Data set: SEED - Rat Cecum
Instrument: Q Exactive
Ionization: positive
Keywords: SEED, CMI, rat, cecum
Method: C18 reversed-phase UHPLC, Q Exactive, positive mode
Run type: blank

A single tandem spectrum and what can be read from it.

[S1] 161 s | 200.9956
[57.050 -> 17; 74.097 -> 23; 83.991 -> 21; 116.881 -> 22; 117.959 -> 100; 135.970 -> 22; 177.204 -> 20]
Likely inorganic or metal-containing ion.
